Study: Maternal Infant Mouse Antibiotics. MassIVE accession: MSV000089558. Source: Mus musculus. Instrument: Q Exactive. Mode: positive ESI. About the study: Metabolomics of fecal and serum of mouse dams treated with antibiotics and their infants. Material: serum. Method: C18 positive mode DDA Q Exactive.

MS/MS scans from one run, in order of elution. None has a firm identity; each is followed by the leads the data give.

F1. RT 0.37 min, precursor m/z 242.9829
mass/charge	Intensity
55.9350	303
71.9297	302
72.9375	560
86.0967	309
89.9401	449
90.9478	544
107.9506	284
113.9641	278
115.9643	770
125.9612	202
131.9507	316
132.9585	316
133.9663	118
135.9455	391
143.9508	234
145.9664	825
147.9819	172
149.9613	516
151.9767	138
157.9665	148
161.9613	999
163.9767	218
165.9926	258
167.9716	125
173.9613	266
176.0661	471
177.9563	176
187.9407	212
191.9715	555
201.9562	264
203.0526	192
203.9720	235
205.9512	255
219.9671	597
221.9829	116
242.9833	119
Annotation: Likely inorganic or metal-containing ion.

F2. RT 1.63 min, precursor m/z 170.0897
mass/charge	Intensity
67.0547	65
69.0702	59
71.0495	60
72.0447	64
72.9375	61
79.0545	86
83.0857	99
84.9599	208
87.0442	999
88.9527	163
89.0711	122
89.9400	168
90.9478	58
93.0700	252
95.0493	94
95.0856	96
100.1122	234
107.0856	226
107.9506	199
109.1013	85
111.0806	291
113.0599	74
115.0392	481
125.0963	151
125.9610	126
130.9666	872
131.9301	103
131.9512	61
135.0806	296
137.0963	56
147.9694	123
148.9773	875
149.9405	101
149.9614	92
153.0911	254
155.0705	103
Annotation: Ion formula probably C9H13O3+. The selected precursor is its M+1 isotope peak.

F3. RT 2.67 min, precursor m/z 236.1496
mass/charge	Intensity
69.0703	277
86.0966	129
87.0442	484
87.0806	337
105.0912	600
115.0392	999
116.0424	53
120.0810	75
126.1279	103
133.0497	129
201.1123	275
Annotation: Tentatively neopentyl glycol glutarate, CC(C)(CO)COC(=O)CCCC(=O)O (C10H18O5, [M+NH4]+).
Annotated peaks: 69.0703: C5H9+; 87.0442: C4H7O2+; 87.0806: C5H11O+; 105.0912: C5H13O2+; 115.0392: C5H7O3+; 133.0497: C5H9O4+; 201.1123: C10H17O4+
Ranked candidates for C10H18O5 [M+NH4]+: neopentyl glycol glutarate, CC(C)(CO)COC(=O)CCCC(=O)O: 0.54; 5-(5-hydroxypentoxy)-5-oxopentanoic acid, O=C(O)CCCC(=O)OCCCCCO: 0.05; something else: 0.41

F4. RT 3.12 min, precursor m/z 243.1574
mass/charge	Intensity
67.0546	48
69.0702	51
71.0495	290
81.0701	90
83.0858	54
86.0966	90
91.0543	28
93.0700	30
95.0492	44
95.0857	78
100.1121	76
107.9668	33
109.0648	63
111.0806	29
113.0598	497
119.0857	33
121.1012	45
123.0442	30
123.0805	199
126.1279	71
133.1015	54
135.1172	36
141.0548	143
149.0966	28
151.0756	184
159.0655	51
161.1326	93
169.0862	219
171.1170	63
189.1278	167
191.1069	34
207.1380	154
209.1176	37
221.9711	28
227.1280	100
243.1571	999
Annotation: Low-mass fragments fit 169.0862 C9H13O3+, 141.0548 C7H9O3+, 126.1279 C8H16N+, 123.0805 C8H11O+, 121.1012 C9H13+, 113.0598 C6H9O2+, 111.0806 C7H11O+, 109.0648 C7H9O+, 100.1121 C6H14N+, 95.0857 C7H11+, 95.0492 C6H7O+, 93.0700 C7H9+, 86.0966 C5H12N+, 83.0858 C6H11+, 81.0701 C6H9+. Often a marker: 86.0966 (leucine or isoleucine immonium); isomers are possible. No confident formula. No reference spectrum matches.

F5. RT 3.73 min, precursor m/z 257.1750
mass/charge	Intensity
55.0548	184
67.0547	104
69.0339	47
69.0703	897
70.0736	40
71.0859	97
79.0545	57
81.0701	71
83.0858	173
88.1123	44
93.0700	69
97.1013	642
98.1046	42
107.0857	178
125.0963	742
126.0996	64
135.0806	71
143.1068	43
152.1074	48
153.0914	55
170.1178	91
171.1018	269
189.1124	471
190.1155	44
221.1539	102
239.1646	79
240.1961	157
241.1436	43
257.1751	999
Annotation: Ion C14H25O4+, likely [M+H]+ of C14H24O4; structure open.
Annotated peaks: 55.0548: C4H7+; 67.0547: C5H7+; 69.0339: C4H5O+; 69.0703: C5H9+; 71.0859: C5H11+; 79.0545: C6H7+; 81.0701: C6H9+; 83.0858: C6H11+; 93.0700: C7H9+; 97.1013: C7H13+; 107.0857: C8H11+; 125.0963: C8H13O+; 135.0806: C9H11O+; 143.1068: C8H15O2+; 153.0914: C9H13O2+; 171.1018: C9H15O3+; 189.1124: C9H17O4+; 221.1539: C14H21O2+; 239.1646: C14H23O3+; 241.1436: C13H21O4+; 257.1751: C14H25O4+ precursor
Ranked candidates for C14H24O4 [M+H]+: 1,7-dioxacyclohexadecane-8,16-dione, O=C1CCCCCCCC(=O)OCCCCCO1: 0.30; 3,3-dimethyl-1,5-dioxacyclotetradecane-6,14-dione, CC1(C)COC(=O)CCCCCCCC(=O)OC1: 0.24; something else: 0.46

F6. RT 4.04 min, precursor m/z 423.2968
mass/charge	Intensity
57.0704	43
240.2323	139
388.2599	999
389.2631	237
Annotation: Mass differences fit H2O + NH3 to 388.2599. Formula candidates: C22H39N4O4+ (51% of fragment height). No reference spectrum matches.

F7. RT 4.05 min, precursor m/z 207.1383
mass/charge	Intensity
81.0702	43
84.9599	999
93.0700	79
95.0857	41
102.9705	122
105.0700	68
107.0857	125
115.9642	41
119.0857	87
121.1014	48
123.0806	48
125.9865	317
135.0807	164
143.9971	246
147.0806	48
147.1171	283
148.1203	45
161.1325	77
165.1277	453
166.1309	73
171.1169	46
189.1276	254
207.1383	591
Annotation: Ion C13H19O2+, likely [M+H]+ of C13H18O2; structure open.

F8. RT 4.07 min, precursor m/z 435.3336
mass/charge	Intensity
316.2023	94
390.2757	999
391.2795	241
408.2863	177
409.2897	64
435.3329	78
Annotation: Mass differences fit C2H7N to 390.2757. Formula candidates: C24H43N4O3+ (42% of fragment height). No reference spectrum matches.

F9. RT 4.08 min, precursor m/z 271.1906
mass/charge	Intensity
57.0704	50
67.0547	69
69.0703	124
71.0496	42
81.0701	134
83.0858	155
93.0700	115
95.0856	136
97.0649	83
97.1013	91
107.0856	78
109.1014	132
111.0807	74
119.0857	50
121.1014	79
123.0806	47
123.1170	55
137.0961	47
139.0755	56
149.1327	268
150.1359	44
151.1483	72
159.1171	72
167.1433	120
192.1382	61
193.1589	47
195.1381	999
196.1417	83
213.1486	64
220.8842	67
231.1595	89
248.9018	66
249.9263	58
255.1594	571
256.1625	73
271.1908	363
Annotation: Ion C15H27O4+, likely [M+H]+ of C15H26O4; structure open.
Annotated peaks: 57.0704: C4H9+; 67.0547: C5H7+; 69.0703: C5H9+; 71.0496: C4H7O+; 81.0701: C6H9+; 83.0858: C6H11+; 93.0700: C7H9+; 95.0856: C7H11+; 97.0649: C6H9O+; 97.1013: C7H13+; 107.0856: C8H11+; 109.1014: C8H13+; 111.0807: C7H11O+; 119.0857: C9H11+; 121.1014: C9H13+; 123.0806: C8H11O+; 123.1170: C9H15+; 137.0961: C9H13O+; 139.0755: C8H11O2+; 149.1327: C11H17+; 151.1483: C11H19+; 159.1171: C12H15+; 167.1433: C11H19O+; 193.1589: C13H21O+; 195.1381: C12H19O2+; 213.1486: C12H21O3+; 231.1595: C12H23O4+; 255.1594: C14H23O4+; 271.1908: C15H27O4+ precursor

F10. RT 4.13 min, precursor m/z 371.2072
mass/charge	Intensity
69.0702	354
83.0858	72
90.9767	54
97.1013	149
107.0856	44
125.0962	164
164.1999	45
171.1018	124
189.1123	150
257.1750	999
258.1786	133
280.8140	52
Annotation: Ion formula probably C19H31O7+. Another ion of the same compound would help confirm this.
Annotated peaks: 69.0702: C5H9+; 83.0858: C6H11+; 97.1013: C7H13+; 107.0856: C8H11+; 125.0962: C8H13O+; 171.1018: C9H15O3+; 189.1123: C9H17O4+; 257.1750: C14H25O4+

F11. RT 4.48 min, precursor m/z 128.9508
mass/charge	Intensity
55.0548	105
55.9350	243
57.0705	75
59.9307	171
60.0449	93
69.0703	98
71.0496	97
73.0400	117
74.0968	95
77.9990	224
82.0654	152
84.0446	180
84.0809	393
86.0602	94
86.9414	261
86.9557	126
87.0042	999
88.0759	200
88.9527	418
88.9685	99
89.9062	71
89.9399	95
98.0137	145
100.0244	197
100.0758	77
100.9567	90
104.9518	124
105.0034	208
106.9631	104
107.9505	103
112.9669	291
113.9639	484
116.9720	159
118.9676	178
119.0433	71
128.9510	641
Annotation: Mass differences fit C2H2O to 86.9414. No confident formula. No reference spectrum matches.

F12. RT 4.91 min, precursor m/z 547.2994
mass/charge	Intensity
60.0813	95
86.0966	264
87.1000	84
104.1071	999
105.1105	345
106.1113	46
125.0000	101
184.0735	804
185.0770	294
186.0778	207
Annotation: Low-mass fragments fit 104.1071 C5H14NO+, 86.0966 C5H12N+, 60.0813 C3H10N+. Often a marker: 104.1071 (choline); isomers are possible. No confident formula. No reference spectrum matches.

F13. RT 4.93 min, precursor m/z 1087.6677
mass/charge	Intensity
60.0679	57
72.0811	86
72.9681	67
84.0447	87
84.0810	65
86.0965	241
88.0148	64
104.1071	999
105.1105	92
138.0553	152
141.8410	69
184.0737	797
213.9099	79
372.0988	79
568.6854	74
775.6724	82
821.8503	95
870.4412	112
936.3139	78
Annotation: Low-mass fragments fit 138.0553 C7H8NO2+, 104.1071 C5H14NO+, 86.0965 C5H12N+, 84.0810 C5H10N+, 84.0447 C4H6NO+, 72.0811 C4H10N+. Often a marker: 104.1071 (choline); isomers are possible. No confident formula. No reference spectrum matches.

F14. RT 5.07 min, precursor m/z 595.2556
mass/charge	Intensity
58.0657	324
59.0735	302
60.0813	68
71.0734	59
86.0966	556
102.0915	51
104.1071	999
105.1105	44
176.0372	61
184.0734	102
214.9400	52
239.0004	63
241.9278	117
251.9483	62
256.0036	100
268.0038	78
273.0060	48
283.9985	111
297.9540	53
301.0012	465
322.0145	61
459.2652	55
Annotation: Low-mass fragments fit 104.1071 C5H14NO+, 102.0915 C5H12NO+, 86.0966 C5H12N+, 60.0813 C3H10N+, 58.0657 C3H8N+. Often a marker: 104.1071 (choline); isomers are possible. No confident formula. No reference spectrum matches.

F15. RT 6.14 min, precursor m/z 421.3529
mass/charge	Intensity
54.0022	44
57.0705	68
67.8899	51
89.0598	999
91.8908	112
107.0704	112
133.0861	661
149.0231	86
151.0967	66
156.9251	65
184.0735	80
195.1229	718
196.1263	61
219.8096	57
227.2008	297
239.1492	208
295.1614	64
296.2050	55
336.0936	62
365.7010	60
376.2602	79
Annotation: Ion C23H49O6+, likely [M+H]+ of C23H48O6; structure open.
Annotated peaks: 57.0705: C4H9+; 107.0704: C4H11O3+; 151.0967: C6H15O4+; 195.1229: C8H19O5+; 227.2008: C14H27O2+; 239.1492: C10H23O6+
Ranked candidates for C23H48O6 [M+H]+: 2-[2-[2-[2-(2-tridecoxyethoxy)ethoxy]ethoxy]ethoxy]ethanol, CCCCCCCCCCCCCOCCOCCOCCOCCOCCO: 0.10; CCCCCCCCCC(CCC)OCCOCCOCCOCCOCCO: 0.03; something else: 0.87

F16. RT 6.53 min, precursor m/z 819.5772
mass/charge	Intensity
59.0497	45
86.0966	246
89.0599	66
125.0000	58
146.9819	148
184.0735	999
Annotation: Low-mass fragments fit 89.0599 C4H9O2+, 86.0966 C5H12N+. No confident formula. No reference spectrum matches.
